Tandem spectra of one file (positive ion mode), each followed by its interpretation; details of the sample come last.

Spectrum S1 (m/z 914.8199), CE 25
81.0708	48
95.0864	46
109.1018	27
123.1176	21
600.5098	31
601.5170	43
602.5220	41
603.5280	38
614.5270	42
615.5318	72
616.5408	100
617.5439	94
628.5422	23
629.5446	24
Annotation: Composition C58H108NO6+; not identified further. Retention 1000 s.

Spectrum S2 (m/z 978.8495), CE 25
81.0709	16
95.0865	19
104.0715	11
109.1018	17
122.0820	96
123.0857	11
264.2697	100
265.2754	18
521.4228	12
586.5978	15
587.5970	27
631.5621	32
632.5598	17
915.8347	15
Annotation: Composition C63H112NO6+; not identified further. Class: Glycerolipids. A better scan would help confirm this. Retention 995 s.

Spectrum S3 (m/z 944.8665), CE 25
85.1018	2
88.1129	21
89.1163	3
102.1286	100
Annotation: Ion formula probably C60H114NO6+. A better scan would help confirm this. Retention 1001 s.

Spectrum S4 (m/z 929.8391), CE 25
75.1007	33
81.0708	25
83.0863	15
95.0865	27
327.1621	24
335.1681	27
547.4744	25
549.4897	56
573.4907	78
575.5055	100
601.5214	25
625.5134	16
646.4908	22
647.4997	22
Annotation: Ion formula probably C59H110NO6+. What was isolated is the M+1 isotope of that ion. Retention 988 s.

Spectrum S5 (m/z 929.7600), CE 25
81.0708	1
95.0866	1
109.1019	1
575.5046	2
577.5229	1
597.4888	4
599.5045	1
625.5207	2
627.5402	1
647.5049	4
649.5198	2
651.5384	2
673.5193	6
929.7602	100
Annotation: Ion formula probably C59H102NaO6+. Retention 1000 s.

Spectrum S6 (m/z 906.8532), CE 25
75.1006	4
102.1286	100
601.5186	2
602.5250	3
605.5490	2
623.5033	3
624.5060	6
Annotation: Ion formula probably C57H112NO6+. A better scan would help confirm this. Retention 1005 s.

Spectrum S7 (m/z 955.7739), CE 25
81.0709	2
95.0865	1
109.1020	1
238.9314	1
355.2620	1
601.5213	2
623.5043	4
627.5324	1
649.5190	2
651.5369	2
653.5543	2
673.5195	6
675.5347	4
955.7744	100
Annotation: By mass alone: 109.1020 C8H13+, 95.0865 C7H11+, 81.0709 C6H9+. Retention 998 s.

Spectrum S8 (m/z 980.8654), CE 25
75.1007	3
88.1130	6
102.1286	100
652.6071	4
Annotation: Ion formula probably C63H114NO6+. Retention 994 s.

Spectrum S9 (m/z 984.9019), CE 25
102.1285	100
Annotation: Ion formula probably C63H118NO6+. A better scan would help confirm this. Retention 1007 s.

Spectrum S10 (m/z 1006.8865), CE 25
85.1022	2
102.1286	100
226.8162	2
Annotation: Ion formula probably C65H116NO6+. Retention 987 s.

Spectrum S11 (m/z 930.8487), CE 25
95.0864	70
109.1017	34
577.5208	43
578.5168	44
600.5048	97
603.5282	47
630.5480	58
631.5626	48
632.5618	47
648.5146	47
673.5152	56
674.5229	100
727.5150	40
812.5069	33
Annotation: Composition C59H112NO6+; not identified further. A better scan would help confirm this. Retention 1008 s.

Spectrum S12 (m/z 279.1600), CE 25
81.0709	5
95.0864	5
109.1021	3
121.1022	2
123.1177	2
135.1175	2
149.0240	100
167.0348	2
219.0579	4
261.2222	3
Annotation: Ion C16H23O4+, likely [M+H]+ of C16H22O4; structure open. Retention 995 s.
Chance of each structure for C16H22O4 [M+H]+: Dibutyl phthalate, CCCCOC(=O)c1ccccc1C(=O)OCCCC: 0.30; Diisobutyl phthalate, CC(C)COC(=O)c1ccccc1C(=O)OCC(C)C: 0.07; MEHP, CCCCC(CC)COC(=O)c1ccccc1C(=O)O: 0.05; other: 0.58

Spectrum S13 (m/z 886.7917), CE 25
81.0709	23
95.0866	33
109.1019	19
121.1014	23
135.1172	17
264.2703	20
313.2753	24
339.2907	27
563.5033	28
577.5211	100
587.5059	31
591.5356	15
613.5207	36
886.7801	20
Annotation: Composition C56H104NO6+; not identified further. Retention 1009 s.

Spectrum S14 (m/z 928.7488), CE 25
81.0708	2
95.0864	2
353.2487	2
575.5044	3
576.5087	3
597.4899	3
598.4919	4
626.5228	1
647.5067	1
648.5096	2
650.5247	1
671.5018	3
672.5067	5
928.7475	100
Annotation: Ion formula probably C59H100NaO6+. What was isolated is the M+1 isotope of that ion. The spectrum may be mixed. Retention 990 s.

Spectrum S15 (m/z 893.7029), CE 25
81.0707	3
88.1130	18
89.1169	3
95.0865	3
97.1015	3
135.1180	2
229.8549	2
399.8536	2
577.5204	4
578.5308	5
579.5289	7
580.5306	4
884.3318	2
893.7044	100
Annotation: Ion formula probably C55H98KO6+. This ion alone may not settle the call. Retention 990 s.

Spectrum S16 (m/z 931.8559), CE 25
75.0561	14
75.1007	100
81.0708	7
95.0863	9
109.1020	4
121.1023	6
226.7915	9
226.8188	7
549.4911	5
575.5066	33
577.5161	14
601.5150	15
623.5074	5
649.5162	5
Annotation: Ion formula probably C59H112NO6+. What was isolated is the M+1 isotope of that ion. Retention 1008 s.

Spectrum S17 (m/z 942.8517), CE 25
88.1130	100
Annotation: Ion formula probably C60H112NO6+. A better scan would help confirm this. Retention 1001 s.

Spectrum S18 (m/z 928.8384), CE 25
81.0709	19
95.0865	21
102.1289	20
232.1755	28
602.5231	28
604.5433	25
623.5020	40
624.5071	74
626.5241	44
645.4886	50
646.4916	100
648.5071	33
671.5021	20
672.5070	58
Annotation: Ion formula probably C59H110NO6+. The spectrum may be mixed. Retention 988 s.

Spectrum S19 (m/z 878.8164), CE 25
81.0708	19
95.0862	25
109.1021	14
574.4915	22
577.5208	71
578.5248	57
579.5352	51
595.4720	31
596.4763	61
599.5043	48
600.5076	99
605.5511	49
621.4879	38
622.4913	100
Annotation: By mass alone: 109.1021 C8H13+, 95.0862 C7H11+, 81.0708 C6H9+. The spectrum may be mixed. Retention 997 s.

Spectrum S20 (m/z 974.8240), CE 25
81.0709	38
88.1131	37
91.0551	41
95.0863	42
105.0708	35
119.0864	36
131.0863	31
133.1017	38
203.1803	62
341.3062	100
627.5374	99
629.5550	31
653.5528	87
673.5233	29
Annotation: Composition C63H108NO6+; not identified further. Retention 1006 s.

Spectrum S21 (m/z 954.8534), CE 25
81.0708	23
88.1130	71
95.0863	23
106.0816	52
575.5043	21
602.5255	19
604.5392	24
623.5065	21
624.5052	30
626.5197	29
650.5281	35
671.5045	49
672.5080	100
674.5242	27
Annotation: Ion formula probably C61H112NO6+. A better scan would help confirm this. Retention 992 s.

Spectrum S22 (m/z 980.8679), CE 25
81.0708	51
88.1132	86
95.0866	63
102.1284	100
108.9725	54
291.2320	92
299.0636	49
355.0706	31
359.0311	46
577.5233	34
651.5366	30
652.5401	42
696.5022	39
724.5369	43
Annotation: Ion formula probably C63H114NO6+. Retention 1001 s.

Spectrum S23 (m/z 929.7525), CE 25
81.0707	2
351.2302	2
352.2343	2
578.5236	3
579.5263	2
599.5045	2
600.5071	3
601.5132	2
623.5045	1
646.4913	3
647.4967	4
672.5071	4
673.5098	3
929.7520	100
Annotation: Ion formula probably C59H100NaO6+. What was isolated is the M+2 isotope of that ion. The spectrum may be mixed. Retention 993 s.

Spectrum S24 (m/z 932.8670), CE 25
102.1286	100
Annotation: Ion formula probably C59H114NO6+. A better scan would help confirm this. Retention 1004 s.

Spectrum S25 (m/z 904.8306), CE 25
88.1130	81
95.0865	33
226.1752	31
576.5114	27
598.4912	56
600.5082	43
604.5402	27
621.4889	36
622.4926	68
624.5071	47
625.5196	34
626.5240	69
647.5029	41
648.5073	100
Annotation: By mass alone: 95.0865 C7H11+, 88.1130 C5H14N+. The spectrum may be mixed. Retention 997 s.

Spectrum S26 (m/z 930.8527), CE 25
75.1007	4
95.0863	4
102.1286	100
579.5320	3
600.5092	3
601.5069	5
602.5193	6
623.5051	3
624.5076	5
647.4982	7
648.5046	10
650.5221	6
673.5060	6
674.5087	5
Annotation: Ion formula probably C59H112NO6+. Class: Glycerolipids. Retention 993 s.

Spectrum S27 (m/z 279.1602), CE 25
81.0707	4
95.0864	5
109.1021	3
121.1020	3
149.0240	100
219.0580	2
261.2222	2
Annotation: Ion C16H23O4+, likely [M+H]+ of C16H22O4; structure open. Retention 1003 s.
Chance of each structure for C16H22O4 [M+H]+: Dibutyl phthalate, CCCCOC(=O)c1ccccc1C(=O)OCCCC: 0.30; Diisobutyl phthalate, CC(C)COC(=O)c1ccccc1C(=O)OCC(C)C: 0.07; MEHP, CCCCC(CC)COC(=O)c1ccccc1C(=O)O: 0.05; other: 0.58

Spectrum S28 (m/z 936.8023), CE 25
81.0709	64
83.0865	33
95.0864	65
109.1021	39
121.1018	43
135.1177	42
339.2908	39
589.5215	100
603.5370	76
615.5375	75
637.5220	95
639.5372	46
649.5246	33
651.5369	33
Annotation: Composition C60H106NO6+; not identified further. Retention 994 s.

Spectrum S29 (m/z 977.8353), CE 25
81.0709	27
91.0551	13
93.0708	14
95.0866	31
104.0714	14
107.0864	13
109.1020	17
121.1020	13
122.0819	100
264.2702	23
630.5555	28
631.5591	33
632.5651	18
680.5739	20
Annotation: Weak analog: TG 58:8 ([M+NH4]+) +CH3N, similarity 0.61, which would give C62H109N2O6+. By mass alone: 122.0819 C4H12NO3+, 109.1020 C8H13+, 95.0866 C7H11+, 93.0708 C7H9+, 81.0709 C6H9+. Retention 997 s.

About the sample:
Organism or sample type: Mus musculus
MS platform: Thermo Q Exactive Plus Orbitrap
Genotype: LBP overexpression knock-in (LBP KI/KI)
Material: liver
Time: 16 weeks
Method: positive mode, reversed phase C18
Treatment: high-fat diet
Run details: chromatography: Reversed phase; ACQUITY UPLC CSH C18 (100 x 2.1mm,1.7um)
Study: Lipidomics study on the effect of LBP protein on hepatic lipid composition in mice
